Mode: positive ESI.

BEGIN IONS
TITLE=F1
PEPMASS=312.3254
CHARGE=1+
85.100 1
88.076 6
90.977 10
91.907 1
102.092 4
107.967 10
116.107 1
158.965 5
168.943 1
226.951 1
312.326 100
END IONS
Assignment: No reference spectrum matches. Formula: undetermined. Fragments with one fitting formula: 116.107 C6H14NO+, 102.092 C5H12NO+, 88.076 C4H10NO+. RT 744 s.

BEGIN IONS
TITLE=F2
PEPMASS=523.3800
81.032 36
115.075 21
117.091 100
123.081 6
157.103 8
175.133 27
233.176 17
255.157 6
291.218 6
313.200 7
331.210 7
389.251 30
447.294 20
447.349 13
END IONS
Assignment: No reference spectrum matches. Formula: undetermined. Fragments with one fitting formula: 123.081 C8H11O+, 117.091 C6H13O2+, 115.075 C6H11O2+. RT 653 s.

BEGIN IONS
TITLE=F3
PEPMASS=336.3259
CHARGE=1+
81.070 58 C6H9+
83.086 25 C6H11+
90.977 100
95.086 52 C7H11+
97.101 28 C7H13+
109.101 31 C8H13+
121.101 20 C9H13+
123.117 21 C9H15+
135.117 19 C10H15+
158.964 53
226.952 35
301.288 31 C22H37+ loss of H2O + NH3
319.300 47 C22H39O+ loss of NH3
336.326 21 C22H42NO+ precursor
END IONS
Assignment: The ion is C22H42NO+. RT 704 s.

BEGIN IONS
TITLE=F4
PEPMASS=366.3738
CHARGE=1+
81.070 36 C6H9+
83.086 54 C6H11+
95.086 43 C7H11+
97.101 56 C7H13+
100.076 14 C5H10NO+
109.101 14 C8H13+
111.117 28 C8H15+
121.102 12 C9H13+
128.107 10 C7H14NO+
135.117 30 C10H15+
149.133 25 C11H17+
331.336 34 C24H43+ loss of H2O + NH3
349.348 51 C24H45O+ loss of NH3
366.374 100 C24H48NO+ precursor
END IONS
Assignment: Ion C24H48NO+, likely [M+H]+ of C24H47NO; structure open. Class: Fatty Acyls. RT 665 s.

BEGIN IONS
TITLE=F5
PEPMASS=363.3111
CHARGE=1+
85.102 16 C6H13+
89.060 100
90.977 7
95.049 5 C6H7O+
133.086 33
158.965 6
177.112 5
195.123 17 C8H19O5+
221.133 6
249.128 6
251.047 88
281.154 14
330.916 5
348.056 8
END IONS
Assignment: [M+H]+ of C20H42O5; a weak lead is 3,6,9,12-Tetraoxatetracosan-1-ol, CCCCCCCCCCCCOCCOCCOCCOCCO or something close to it. Class: Organooxygen compounds. RT 655 s.
Possible structures for C20H42O5 [M+H]+ (probability): 3,6,9,12-Tetraoxatetracosan-1-ol, CCCCCCCCCCCCOCCOCCOCCOCCO: 0.67; 2-[2-[2-[2-(3-methylundecoxy)ethoxy]ethoxy]ethoxy]ethanol, CCCCCCCCC(C)CCOCCOCCOCCOCCO: 0.04; other: 0.29

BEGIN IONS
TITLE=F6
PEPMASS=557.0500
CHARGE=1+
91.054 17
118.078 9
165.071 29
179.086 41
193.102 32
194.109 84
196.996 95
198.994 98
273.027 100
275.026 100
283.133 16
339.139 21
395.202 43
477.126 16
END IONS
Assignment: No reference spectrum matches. Formula: undetermined. Fragments with one fitting formula: 165.071 C13H9+, 91.054 C7H7+. RT 675 s.

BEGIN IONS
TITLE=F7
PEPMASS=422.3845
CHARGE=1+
82.945 3
85.101 19 C6H13+
89.060 100
90.977 13
107.070 6 C4H11O3+
133.086 45
151.096 4 C6H15O4+
177.112 12
195.123 49 C8H19O5+
339.160 4
340.162 13
342.270 14
381.168 3
405.358 27 C23H49O5+ loss of NH3
END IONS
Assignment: [M+NH4]+ of C23H48O5; a weak lead is 2-[2-[2-(2-pentadecoxyethoxy)ethoxy]ethoxy]ethanol, CCCCCCCCCCCCCCCOCCOCCOCCOCCO or something close to it. Class: Organooxygen compounds. RT 696 s.
Possible structures for C23H48O5 [M+NH4]+ (probability): 2-[2-[2-(2-pentadecoxyethoxy)ethoxy]ethoxy]ethanol, CCCCCCCCCCCCCCCOCCOCCOCCOCCO: 0.54; other: 0.46

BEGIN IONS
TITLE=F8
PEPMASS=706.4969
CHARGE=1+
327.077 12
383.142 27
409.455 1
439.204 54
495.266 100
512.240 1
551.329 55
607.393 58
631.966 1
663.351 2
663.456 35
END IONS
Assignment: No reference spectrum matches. Ranked ion formulas (unconfirmed): C44H69NO4P+ (91% of fragment height). RT 686 s.

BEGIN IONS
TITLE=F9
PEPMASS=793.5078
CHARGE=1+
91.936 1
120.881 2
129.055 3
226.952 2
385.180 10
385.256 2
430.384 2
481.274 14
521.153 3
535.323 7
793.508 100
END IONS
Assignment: Tentative composition C42H74NaO12+. This ion alone may not settle the call. RT 729 s.

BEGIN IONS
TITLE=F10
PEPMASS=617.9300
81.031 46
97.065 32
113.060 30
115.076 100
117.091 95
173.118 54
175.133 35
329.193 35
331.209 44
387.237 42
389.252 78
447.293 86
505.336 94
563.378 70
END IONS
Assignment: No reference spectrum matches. Formula: undetermined. Fragments with one fitting formula: 173.118 C9H17O3+, 117.091 C6H13O2+, 115.076 C6H11O2+, 113.060 C6H9O2+, 97.065 C6H9O+. RT 644 s.

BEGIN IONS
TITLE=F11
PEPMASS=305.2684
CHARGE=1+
81.070 3
85.101 19 C6H13+
89.060 100
90.977 11
95.086 3
107.071 7 C4H11O3+
107.085 4
109.101 6 C8H13+
119.086 4
123.117 3
133.086 16
135.117 3
151.097 33 C6H15O4+
223.052 3
END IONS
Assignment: [M+H]+ of C17H36O4; a weak lead is 2-[2-(2-undecoxyethoxy)ethoxy]ethanol, CCCCCCCCCCCOCCOCCOCCO or something close to it. Class: Organooxygen compounds. RT 641 s.
Possible structures for C17H36O4 [M+H]+ (probability): 2-[2-(2-undecoxyethoxy)ethoxy]ethanol, CCCCCCCCCCCOCCOCCOCCO: 0.69; 2-[2-[2-(8-methyldecoxy)ethoxy]ethoxy]ethanol, CCC(C)CCCCCCCOCCOCCOCCO: 0.03; other: 0.28

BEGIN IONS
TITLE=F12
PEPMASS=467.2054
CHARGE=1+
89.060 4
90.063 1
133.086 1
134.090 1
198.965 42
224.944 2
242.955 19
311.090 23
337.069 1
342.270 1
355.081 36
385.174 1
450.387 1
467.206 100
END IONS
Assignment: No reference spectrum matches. Ranked ion formulas (unconfirmed): C19H35N2O9S+ (85% of fragment height). Fragments with one fitting formula: 89.060 C4H9O2+. RT 694 s.

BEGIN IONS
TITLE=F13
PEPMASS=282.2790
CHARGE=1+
81.070 29 C6H9+
83.086 44 C6H11+
95.086 33 C7H11+
97.101 49 C7H13+
109.101 21 C8H13+
111.117 25 C8H15+
114.091 17 C6H12NO+
121.101 25 C9H13+
134.097 26
135.117 28 C10H15+
149.133 18 C11H17+
247.242 42 C18H31+ loss of H2O + NH3
265.253 32 C18H33O+ loss of NH3
282.278 100 C18H36NO+ precursor
END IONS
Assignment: Tentatively the lipid FA 18:1 amide (C18H35NO, [M+H]+). RT 672 s.

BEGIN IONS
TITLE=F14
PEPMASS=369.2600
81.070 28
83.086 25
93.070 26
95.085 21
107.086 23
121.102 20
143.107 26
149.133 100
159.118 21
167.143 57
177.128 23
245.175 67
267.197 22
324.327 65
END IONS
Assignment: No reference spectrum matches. Formula: undetermined. Fragments with one fitting formula: 167.143 C11H19O+, 159.118 C12H15+, 149.133 C11H17+, 143.107 C8H15O2+, 121.102 C9H13+, 107.086 C8H11+, 95.085 C7H11+, 93.070 C7H9+, 83.086 C6H11+, 81.070 C6H9+. RT 654 s.

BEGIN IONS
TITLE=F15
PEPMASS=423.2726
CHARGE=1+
83.086 2 C6H11+
95.086 3 C7H11+
107.086 2 C8H11+
109.102 3 C8H13+
121.101 2 C9H13+
123.118 2 C9H15+
127.112 21 C8H15O+
128.115 4
147.118 2 C11H15+
277.217 3 C18H29O2+
278.220 18
295.246 2
310.246 12
423.272 100 C22H40NaO6+ precursor
END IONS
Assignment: Tentative composition C22H40NaO6+. RT 665 s.

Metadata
Sample origin: Pseudo-nitzschia delicatissima
Instrument: Q-Exactive
Sample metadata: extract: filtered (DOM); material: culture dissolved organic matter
Title: Pseudonitzschia Metabolomes
